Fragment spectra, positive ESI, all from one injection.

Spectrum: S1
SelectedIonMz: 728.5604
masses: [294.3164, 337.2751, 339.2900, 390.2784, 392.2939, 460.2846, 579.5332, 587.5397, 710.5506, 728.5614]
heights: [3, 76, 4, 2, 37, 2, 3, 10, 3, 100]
ion: [null, null, "C21H39O3+", null, null, null, "C37H71O4+", "C39H71O3+", "C41H77NO6P+", "C41H79NO7P+ precursor"]
Assignment: Tentatively the lipid PE O-36:3 (C41H78NO7P, [M+H]+). Retention 443 s.

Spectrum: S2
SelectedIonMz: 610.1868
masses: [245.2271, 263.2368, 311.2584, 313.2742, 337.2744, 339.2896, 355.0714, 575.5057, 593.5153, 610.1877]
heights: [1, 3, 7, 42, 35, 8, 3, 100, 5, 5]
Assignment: Reads as siloxane background ion. This scan alone may not settle the call. Retention 456 s.

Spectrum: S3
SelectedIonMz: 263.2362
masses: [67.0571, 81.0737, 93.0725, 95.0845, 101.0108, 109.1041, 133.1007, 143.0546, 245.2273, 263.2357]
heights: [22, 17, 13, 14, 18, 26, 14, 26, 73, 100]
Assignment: Small ions: 133.1007 C10H13+. Retention 458 s.

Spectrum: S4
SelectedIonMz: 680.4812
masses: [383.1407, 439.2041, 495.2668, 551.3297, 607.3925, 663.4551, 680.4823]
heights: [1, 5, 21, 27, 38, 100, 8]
ion: [null, "C26H32O4P+", "C30H40O4P+", "C34H48O4P+", "C38H56O4P+", "C42H64O4P+", "C42H67NO4P+ precursor"]
Assignment: [M+NH4]+ of C42H63O4P, probably Tris(2,4-di-tert-butylphenyl)phosphate, CC(C)(C)c1ccc(OP(=O)(Oc2ccc(C(C)(C)C)cc2C(C)(C)C)Oc2ccc(C(C)(C)C)cc2C(C)(C)C)c(C(C)(C)C)c1. Likely class: Organic phosphoric acids and derivatives. Retention 459 s.
Ranked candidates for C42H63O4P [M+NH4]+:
  Tris(2,4-di-tert-butylphenyl)phosphate, CC(C)(C)c1ccc(OP(=O)(Oc2ccc(C(C)(C)C)cc2C(C)(C)C)Oc2ccc(C(C)(C)C)cc2C(C)(C)C)c(C(C)(C)C)c1 (0.73)
  tris(3,5-ditert-butylphenyl) phosphate, CC(C)(C)c1cc(OP(=O)(Oc2cc(C(C)(C)C)cc(C(C)(C)C)c2)Oc2cc(C(C)(C)C)cc(C(C)(C)C)c2)cc(C(C)(C)C)c1 (0.04)
  other (0.23)

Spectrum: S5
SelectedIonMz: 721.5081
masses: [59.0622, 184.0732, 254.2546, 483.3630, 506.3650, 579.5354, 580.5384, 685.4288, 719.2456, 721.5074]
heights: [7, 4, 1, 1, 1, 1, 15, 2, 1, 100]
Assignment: Best ion formula, uncertain: C44H70N2O4P+. This ion alone may not settle the call. Retention 462 s.

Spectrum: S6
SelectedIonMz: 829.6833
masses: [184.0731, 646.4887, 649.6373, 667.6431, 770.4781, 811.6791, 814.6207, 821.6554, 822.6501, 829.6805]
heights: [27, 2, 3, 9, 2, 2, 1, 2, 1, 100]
ion: ["C5H15NO4P+", null, null, null, null, null, null, null, null, "C47H94N2O7P+ precursor"]
Assignment: Tentatively the lipid SM 42:2;O3 (C47H93N2O7P, [M+H]+). Retention 462 s.

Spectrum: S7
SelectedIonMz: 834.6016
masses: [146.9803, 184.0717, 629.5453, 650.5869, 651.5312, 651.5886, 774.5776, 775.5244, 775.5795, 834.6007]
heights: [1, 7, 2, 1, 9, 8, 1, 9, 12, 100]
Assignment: Neutral losses: C3H9N to 775.5244, C2H4O2 to 774.5776. Retention 467 s.

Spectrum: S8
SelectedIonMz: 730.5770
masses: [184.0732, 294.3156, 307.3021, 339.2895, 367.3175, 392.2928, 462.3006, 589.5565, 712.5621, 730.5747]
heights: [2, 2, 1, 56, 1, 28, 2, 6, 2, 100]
ion: [null, "C20H40N+", null, "C21H39O3+", null, null, null, "C39H73O3+", null, "C41H81NO7P+ precursor"]
Assignment: Tentatively the lipid PE O-36:2 (C41H80NO7P, [M+H]+). Retention 469 s.

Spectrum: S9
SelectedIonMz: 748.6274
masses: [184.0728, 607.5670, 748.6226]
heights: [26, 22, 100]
ion: ["C5H15NO4P+", "C39H75O4+", "C42H87NO7P+ precursor"]
Assignment: Tentatively the lipid PC O-34:0 (C42H86NO7P, [M+H]+). Retention 474 s.

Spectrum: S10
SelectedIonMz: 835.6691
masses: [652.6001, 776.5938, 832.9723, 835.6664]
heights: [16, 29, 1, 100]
ion: [null, "C44H84NNaO6P+", null, "C47H93N2NaO6P+ precursor"]
Assignment: Likely the lipid SM 42:2;O2 (C47H93N2O6P, [M+Na]+). Retention 482 s.

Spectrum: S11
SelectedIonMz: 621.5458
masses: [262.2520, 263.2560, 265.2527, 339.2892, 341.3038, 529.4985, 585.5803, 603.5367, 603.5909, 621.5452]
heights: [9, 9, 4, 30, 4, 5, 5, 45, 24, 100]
ion: [null, null, "C18H33O+", "C21H39O3+", "C21H41O3+", "C36H65O2+", null, "C39H71O4+", null, "C39H73O5+ precursor"]
Assignment: Best ion formula, uncertain: C39H73O5+. Retention 486 s.

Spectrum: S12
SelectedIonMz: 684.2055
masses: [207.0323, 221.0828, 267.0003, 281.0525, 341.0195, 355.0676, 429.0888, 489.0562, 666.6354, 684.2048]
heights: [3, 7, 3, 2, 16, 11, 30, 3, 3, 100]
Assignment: Reads as siloxane background ion. Retention 487 s.

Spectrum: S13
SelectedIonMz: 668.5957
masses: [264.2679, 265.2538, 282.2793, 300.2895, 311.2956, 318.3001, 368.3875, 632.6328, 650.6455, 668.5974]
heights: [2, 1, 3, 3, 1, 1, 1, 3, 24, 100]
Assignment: Composition C42H79NNaO3+; not identified further. This ion alone may not settle the call. Retention 490 s.

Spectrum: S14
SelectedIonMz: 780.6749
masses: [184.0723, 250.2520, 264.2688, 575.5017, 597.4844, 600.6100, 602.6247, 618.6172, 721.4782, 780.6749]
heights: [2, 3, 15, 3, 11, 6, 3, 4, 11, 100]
ion: ["C9H12O4+•", "C17H32N+", "C18H34N+", "C37H67O4+", null, "C41H78NO+", "C41H80NO+", "C41H80NO2+", null, "C47H90NO7+ precursor"]
Assignment: C47H90NO7+; most likely C47H91NO8 as [M+H-H2O]+. No structure assigned. Retention 492 s.

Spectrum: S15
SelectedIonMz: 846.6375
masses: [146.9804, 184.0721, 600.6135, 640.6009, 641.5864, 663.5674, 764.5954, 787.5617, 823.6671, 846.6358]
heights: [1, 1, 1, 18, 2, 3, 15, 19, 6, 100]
ion: ["C2H5NaO4P+", null, null, null, null, null, null, "C45H81NaO7P+", null, "C48H90NNaO7P+ precursor"]
Assignment: Likely the lipid PC O-40:4 (C48H90NO7P, [M+Na]+). Retention 492 s.

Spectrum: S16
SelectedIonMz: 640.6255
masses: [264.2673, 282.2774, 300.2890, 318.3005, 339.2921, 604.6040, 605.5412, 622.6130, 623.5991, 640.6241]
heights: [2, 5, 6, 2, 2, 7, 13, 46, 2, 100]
ion: ["C18H34N+", "C18H36NO+", "C18H38NO2+", "C18H40NO3+", null, "C40H78NO2+", null, "C40H80NO3+", null, "C40H82NO4+ precursor"]
Assignment: Likely the lipid Cer 40:0;O3 (C40H81NO4, [M+H]+). Retention 495 s.

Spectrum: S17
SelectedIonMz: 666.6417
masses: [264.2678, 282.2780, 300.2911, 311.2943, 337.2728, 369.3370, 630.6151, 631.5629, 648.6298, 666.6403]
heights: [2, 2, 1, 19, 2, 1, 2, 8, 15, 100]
ion: ["C18H34N+", "C18H36NO+", "C18H38NO2+", "C20H39O2+", "C21H37O3+", "C23H45O3+", "C42H80NO2+", null, "C42H82NO3+", "C42H84NO4+ precursor"]
Assignment: Tentatively the lipid Cer 42:1;O3 (C42H83NO4, [M+H]+). Retention 497 s.

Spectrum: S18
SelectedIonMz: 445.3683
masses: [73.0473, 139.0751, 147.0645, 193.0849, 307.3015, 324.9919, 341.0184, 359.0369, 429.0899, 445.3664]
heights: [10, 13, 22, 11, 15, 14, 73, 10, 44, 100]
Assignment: Reads as siloxane background ion. Retention 499 s.

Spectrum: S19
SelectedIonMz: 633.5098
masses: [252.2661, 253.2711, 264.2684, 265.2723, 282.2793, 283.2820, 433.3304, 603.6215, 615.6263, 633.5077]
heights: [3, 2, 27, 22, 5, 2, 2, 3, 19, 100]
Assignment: Composition C37H70NaO6+; not identified further. This ion alone may not settle the call. Retention 499 s.

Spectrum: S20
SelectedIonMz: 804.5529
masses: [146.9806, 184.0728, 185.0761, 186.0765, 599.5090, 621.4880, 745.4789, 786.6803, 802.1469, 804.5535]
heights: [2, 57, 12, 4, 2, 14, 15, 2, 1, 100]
ion: [null, "C5H15NO4P+", null, null, null, null, "C43H70O8P+", null, null, "C46H79NO8P+ precursor"]
Assignment: Likely the lipid PC 38:7 (C46H78NO8P, [M+H]+). This scan alone may not settle the call. Retention 500 s.

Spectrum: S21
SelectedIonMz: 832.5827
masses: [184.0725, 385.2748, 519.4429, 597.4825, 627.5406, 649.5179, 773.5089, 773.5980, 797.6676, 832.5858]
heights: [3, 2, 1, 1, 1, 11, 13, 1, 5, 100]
ion: [null, "C25H37O3+", "C33H59O4+", null, "C36H77NaO4P+", null, "C43H75NaO8P+", null, null, "C46H84NNaO8P+ precursor"]
Assignment: C46H84NNaO8P+; most likely C46H84NO8P as [M+Na]+. No structure assigned. Likely class: Glycerophospholipids. This scan alone may not settle the call. Retention 500 s.

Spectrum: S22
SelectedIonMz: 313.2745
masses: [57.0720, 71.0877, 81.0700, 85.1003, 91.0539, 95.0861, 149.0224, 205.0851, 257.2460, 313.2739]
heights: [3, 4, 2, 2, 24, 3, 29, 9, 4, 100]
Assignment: Composition C19H37O3+; not identified further. Retention 507 s.

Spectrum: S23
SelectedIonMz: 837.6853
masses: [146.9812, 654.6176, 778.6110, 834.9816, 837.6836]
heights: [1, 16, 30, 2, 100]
ion: [null, null, "C44H86NNaO6P+", null, "C47H95N2NaO6P+ precursor"]
Assignment: Likely the lipid SM 42:1;O2 (C47H95N2O6P, [M+Na]+). Retention 508 s.

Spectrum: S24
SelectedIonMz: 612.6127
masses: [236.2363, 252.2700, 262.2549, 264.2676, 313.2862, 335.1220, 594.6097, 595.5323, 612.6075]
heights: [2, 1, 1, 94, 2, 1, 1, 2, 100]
ion: [null, null, null, "C18H34N+", null, null, null, null, "C42H78NO+ precursor"]
Assignment: Best ion formula, uncertain: C42H78NO+. This ion alone may not settle the call. Retention 509 s.

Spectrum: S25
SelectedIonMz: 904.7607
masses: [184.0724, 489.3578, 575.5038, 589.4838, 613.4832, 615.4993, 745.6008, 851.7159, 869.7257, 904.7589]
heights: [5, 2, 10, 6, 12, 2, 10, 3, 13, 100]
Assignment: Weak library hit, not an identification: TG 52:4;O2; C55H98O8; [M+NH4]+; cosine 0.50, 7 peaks. Retention 511 s.

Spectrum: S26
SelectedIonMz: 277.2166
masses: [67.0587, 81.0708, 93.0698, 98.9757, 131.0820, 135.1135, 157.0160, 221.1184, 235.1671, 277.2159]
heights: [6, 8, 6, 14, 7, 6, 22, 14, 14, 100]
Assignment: Best ion formula, uncertain: C18H29O2+. Retention 511 s.

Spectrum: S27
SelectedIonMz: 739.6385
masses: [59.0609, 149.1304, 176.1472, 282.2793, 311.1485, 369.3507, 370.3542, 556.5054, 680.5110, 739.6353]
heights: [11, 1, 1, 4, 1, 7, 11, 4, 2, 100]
ion: ["C2H7N2+", null, null, "C18H36NO+", null, "C27H45+", null, "C37H66NO2+", null, "C47H83N2O4+ precursor"]
Assignment: Best ion formula, uncertain: C47H83N2O4+. This ion alone may not settle the call. Retention 514 s.

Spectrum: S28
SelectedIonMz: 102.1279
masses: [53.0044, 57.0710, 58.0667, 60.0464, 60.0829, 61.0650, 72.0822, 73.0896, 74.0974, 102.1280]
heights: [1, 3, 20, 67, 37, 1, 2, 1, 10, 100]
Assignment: Best ion formula, uncertain: C6H16N+. Some main peaks are unassigned, so the spectrum may be mixed. Retention 521 s.

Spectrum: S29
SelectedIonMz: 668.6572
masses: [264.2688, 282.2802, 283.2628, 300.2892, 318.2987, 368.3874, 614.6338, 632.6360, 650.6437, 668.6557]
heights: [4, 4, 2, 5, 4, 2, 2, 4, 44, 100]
ion: ["C18H34N+", "C18H36NO+", null, "C18H38NO2+", "C18H40NO3+", "C24H50NO+", null, "C42H82NO2+", "C42H84NO3+", "C42H86NO4+ precursor"]
Assignment: Tentatively the lipid Cer 42:0;O3 (C42H85NO4, [M+H]+). Retention 523 s.

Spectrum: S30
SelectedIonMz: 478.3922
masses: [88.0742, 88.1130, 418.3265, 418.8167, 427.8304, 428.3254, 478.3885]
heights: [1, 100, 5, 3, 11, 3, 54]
ion: [null, "C5H14N+", null, null, null, null, "C29H52NO4+ precursor"]
Assignment: Best ion formula, uncertain: C29H52NO4+. Likely class: Steroids and steroid derivatives. This scan alone may not settle the call. Retention 530 s.

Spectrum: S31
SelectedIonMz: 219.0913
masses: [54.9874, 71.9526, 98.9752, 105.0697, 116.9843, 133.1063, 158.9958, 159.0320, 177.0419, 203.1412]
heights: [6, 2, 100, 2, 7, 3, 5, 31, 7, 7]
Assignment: Reads as metal adduct ion. Retention 534 s.

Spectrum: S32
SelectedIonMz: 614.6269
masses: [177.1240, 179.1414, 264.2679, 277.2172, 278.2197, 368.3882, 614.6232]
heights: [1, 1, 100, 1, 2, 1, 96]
ion: [null, null, "C18H34N+", null, null, null, "C42H80NO+ precursor"]
Assignment: Best ion formula, uncertain: C42H80NO+. Retention 538 s.

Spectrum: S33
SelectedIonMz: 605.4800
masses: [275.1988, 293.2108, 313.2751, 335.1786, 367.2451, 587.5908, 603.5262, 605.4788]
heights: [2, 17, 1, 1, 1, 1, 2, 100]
ion: ["C18H27O2+", "C18H29O3+", null, null, null, null, null, "C37H65O6+ precursor"]
Assignment: Best ion formula, uncertain: C37H65O6+. This scan alone may not settle the call. Retention 540 s.

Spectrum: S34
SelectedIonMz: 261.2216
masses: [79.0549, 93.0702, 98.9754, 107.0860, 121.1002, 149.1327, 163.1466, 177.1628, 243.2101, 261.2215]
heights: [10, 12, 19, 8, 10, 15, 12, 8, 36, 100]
ion: ["C6H7+", "C7H9+", null, "C8H11+", "C9H13+", "C11H17+", "C12H19+", "C13H21+", "C18H27+", "C18H29O+ precursor"]
Assignment: Tentatively the lipid FA 18:3 (C18H30O2, [M+H-H2O]+). Retention 542 s.

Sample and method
Run type: pooled QC
Project: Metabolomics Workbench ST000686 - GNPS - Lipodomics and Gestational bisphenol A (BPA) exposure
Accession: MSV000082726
